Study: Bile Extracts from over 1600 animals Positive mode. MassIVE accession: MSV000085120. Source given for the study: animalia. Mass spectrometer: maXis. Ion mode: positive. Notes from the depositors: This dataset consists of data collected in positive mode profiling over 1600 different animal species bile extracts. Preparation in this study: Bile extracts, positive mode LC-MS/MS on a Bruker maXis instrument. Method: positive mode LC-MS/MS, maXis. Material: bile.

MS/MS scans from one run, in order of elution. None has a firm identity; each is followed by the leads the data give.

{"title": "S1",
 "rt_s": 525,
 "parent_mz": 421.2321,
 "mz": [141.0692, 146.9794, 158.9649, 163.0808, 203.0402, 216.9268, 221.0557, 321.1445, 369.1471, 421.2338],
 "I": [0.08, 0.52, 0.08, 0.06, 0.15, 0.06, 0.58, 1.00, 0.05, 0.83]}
Composition C18H39NaO7P+; not identified further. This scan alone may not settle the call.

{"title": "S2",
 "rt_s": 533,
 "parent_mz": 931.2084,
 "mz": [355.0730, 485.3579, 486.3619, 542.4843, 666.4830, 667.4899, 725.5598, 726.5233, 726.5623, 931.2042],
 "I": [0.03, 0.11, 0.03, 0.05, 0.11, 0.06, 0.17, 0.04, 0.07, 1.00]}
Reads as siloxane background ion. This scan alone may not settle the call.

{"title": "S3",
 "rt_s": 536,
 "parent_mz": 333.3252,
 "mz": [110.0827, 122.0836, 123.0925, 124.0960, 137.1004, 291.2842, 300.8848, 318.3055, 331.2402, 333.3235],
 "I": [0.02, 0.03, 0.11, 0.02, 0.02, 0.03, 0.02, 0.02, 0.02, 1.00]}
Best ion formula, uncertain: C22H41N2+.

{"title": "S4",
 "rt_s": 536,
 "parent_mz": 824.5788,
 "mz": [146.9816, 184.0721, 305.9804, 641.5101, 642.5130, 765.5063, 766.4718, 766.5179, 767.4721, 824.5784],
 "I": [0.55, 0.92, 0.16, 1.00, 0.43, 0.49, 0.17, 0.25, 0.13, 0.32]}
Best ion formula, uncertain: C44H84NNaO9P+.
Fragment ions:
- m/z 146.9816 C2H5NaO4P+
- m/z 765.5063 C41H75NaO9P+ (loss of C3H9N)
- m/z 824.5784 C44H84NNaO9P+ (precursor)

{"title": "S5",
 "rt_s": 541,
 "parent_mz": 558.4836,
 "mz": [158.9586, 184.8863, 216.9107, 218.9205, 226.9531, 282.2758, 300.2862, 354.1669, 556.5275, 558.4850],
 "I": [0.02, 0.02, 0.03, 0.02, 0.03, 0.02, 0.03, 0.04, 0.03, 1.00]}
Best ion formula, uncertain: C36H64NO3+. This scan alone may not settle the call.

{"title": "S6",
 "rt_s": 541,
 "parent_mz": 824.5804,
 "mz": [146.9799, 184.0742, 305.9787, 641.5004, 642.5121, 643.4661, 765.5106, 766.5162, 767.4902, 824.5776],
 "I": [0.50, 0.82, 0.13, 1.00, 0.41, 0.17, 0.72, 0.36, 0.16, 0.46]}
Tentatively the lipid PC 36:2;O (C44H84NO9P, [M+Na]+).

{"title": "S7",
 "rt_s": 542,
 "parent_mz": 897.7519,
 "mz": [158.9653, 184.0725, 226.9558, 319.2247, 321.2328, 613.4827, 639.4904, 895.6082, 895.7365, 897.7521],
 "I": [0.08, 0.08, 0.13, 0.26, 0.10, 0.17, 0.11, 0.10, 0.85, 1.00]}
Best ion formula, uncertain: C55H102NaO7+.

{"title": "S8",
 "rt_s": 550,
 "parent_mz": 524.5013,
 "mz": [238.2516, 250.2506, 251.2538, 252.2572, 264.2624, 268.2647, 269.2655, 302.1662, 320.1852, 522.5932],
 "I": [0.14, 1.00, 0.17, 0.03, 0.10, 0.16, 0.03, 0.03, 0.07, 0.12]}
Best ion formula, uncertain: C33H66NO3+. This scan alone may not settle the call.
Fragment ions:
- m/z 238.2516 C16H32N+
- m/z 250.2506 C17H32N+
- m/z 268.2647 C17H34NO+

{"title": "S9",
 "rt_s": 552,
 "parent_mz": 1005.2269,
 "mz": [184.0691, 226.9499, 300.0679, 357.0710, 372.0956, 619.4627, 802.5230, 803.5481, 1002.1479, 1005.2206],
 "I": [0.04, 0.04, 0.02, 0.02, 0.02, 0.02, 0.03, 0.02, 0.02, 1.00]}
Reads as siloxane background ion. This scan alone may not settle the call.

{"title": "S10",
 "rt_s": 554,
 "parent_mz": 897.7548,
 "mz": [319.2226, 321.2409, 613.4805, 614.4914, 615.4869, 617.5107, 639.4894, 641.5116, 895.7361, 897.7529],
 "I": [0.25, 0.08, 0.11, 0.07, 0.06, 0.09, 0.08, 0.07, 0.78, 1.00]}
Best ion formula, uncertain: C55H102NaO7+.

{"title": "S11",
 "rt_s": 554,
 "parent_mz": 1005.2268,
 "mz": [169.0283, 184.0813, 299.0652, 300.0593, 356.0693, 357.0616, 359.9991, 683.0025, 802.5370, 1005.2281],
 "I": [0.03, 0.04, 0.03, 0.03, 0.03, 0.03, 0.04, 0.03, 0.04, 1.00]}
Reads as siloxane background ion. This scan alone may not settle the call.

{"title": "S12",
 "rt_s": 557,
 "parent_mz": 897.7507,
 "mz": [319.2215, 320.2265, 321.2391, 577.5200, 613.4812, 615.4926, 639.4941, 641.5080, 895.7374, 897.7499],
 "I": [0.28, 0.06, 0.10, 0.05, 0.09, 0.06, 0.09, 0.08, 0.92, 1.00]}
Best ion formula, uncertain: C55H102NaO7+.

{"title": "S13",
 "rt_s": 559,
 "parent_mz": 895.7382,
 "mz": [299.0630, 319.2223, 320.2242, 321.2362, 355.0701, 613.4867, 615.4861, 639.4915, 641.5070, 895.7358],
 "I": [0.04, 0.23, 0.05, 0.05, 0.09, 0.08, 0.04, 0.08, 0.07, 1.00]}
Best ion formula, uncertain: C55H100NaO7+.

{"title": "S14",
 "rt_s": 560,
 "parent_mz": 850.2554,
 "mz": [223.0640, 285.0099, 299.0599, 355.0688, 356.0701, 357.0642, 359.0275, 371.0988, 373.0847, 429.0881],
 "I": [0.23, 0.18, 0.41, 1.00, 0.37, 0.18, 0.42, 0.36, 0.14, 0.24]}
Reads as siloxane background ion.

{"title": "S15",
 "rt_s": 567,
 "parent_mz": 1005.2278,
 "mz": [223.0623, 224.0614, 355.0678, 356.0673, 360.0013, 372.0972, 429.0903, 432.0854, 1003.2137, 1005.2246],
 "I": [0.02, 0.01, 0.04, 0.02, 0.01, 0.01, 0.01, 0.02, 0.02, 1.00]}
Reads as siloxane background ion. This scan alone may not settle the call.

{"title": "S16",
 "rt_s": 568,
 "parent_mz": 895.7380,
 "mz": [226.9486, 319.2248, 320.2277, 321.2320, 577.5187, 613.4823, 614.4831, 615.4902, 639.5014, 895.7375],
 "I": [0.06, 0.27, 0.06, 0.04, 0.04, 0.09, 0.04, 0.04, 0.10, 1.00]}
Best ion formula, uncertain: C55H100NaO7+.
Fragment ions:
- m/z 615.4902 C37H68NaO5+
- m/z 895.7375 C55H100NaO7+ (precursor)

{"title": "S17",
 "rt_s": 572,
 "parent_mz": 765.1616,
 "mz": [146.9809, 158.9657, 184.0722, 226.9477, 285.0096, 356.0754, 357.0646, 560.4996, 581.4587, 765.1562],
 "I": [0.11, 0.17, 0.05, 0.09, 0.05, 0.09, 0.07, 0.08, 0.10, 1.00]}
Reads as siloxane background ion. This scan alone may not settle the call.

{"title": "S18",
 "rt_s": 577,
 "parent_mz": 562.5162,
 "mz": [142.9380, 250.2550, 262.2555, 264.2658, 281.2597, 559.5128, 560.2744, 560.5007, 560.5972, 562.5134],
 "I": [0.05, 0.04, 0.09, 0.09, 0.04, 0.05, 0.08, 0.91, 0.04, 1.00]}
Composition C36H68NO3+; not identified further. This scan alone may not settle the call.

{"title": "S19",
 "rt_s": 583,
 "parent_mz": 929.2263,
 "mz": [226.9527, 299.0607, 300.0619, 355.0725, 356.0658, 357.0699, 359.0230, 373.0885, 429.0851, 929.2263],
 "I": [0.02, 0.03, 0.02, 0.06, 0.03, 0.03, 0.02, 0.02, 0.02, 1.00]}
Reads as siloxane background ion.

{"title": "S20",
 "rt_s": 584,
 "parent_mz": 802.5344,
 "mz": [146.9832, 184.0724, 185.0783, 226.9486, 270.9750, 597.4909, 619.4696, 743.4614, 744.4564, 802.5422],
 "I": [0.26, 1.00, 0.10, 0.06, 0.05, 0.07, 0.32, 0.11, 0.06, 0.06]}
Ion C46H77NO8P+, likely [M+H]+ of C46H76NO8P; structure open.
Fragment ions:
- m/z 146.9832 C4H4O4P+
- m/z 184.0724 C5H15NO4P+
- m/z 743.4614 C43H68O8P+ (loss of C3H9N)
- m/z 744.4564 C42H67NO8P+ (loss of C4H10)
- m/z 802.5422 C46H77NO8P+ (precursor)

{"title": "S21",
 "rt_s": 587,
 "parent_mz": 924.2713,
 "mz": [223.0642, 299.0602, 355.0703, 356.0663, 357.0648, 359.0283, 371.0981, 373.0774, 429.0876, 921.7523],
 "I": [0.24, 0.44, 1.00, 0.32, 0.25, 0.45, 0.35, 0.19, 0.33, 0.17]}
Reads as siloxane background ion.

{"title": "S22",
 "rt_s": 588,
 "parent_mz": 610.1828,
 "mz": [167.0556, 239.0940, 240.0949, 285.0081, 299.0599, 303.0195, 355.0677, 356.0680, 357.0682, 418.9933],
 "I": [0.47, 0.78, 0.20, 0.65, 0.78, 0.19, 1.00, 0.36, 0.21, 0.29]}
Reads as siloxane background ion.

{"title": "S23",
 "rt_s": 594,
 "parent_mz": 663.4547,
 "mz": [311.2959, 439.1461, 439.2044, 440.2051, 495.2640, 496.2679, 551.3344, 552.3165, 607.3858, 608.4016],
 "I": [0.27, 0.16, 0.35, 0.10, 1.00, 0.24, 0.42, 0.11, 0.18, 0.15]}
Likely Tris(2,4-di-tert-butylphenyl)phosphate, CC(C)(C)c1ccc(OP(=O)(Oc2ccc(C(C)(C)C)cc2C(C)(C)C)Oc2ccc(C(C)(C)C)cc2C(C)(C)C)c(C(C)(C)C)c1 (C42H63O4P, [M+H]+).
Fragment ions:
- m/z 439.2044 C26H32O4P+
- m/z 495.2640 C30H40O4P+ (loss of C12H24)
- m/z 607.3858 C38H56O4P+ (loss of C4H8)
Ranked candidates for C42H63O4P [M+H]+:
- 0.78 Tris(2,4-di-tert-butylphenyl)phosphate, CC(C)(C)c1ccc(OP(=O)(Oc2ccc(C(C)(C)C)cc2C(C)(C)C)Oc2ccc(C(C)(C)C)cc2C(C)(C)C)c(C(C)(C)C)c1
- 0.22 none of these

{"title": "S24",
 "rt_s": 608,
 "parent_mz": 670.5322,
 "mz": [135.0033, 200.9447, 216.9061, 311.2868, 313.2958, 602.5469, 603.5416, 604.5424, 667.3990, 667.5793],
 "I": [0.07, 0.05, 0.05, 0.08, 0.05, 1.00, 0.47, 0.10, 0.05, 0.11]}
Reads as inorganic or metal-containing ion.

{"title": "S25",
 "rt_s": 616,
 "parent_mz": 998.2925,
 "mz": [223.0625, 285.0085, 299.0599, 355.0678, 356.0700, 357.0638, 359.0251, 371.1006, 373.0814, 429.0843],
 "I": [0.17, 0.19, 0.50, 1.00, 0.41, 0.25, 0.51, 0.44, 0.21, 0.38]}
Reads as siloxane background ion.

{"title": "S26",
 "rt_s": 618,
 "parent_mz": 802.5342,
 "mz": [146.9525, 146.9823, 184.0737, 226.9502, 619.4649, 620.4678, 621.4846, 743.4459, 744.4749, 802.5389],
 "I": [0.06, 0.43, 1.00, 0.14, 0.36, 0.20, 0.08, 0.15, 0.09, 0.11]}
Ion C46H77NO8P+, likely [M+H]+ of C46H76NO8P; structure open.

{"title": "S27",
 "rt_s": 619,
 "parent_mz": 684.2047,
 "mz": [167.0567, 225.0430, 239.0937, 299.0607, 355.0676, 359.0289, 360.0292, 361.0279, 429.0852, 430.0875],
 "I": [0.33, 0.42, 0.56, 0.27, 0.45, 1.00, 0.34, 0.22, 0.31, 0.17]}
Reads as siloxane background ion.

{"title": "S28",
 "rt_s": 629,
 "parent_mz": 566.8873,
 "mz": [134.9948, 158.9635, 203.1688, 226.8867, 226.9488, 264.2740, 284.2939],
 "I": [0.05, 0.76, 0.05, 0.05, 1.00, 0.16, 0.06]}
Probably not a sample metabolite as such: salt cluster ion, C8O8F12Na5+.

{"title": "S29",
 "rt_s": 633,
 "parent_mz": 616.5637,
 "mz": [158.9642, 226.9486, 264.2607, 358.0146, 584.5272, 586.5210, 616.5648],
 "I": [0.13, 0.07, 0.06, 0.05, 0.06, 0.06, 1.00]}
Best ion formula, uncertain: C40H74NO3+. This scan alone may not settle the call.

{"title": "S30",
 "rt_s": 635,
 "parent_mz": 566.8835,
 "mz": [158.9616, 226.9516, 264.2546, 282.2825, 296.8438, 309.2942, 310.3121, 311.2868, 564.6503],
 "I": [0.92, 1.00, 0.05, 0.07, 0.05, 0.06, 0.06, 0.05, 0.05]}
Probably not a sample metabolite as such: salt cluster ion, C8O8F12Na5+.

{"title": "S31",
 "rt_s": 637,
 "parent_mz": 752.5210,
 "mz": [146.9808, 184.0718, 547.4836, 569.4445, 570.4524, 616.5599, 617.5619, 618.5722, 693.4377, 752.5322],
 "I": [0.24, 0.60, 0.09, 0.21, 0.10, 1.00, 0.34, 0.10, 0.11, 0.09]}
Tentatively the lipid PC 34:5 (C42H74NO8P, [M+H]+).
Fragment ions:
- m/z 184.0718 C5H15NO4P+

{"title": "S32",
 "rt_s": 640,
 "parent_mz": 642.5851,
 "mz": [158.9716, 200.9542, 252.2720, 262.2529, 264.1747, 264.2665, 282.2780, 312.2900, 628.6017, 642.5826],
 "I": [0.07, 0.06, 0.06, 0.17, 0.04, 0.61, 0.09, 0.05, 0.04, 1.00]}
Formula candidates: C41H76N3O2+ 0.09.

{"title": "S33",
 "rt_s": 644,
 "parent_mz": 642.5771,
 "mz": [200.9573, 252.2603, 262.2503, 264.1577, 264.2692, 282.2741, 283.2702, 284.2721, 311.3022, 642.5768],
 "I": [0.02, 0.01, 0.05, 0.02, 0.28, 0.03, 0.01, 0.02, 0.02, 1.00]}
Tentatively the lipid Cer 42:5;O2 (C42H75NO3, [M+H]+). This scan alone may not settle the call.
Fragment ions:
- m/z 262.2503 C18H32N+
- m/z 264.1577 C15H22NO3+
- m/z 264.2692 C18H34N+
- m/z 642.5768 C42H76NO3+ (precursor)

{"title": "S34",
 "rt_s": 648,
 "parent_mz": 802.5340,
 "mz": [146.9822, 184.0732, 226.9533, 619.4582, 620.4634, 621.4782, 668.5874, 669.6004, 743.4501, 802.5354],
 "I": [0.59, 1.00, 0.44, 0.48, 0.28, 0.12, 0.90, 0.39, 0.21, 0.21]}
Ion C46H77NO8P+, likely [M+H]+ of C46H76NO8P; structure open. Some main peaks are unassigned, so the spectrum may be mixed.
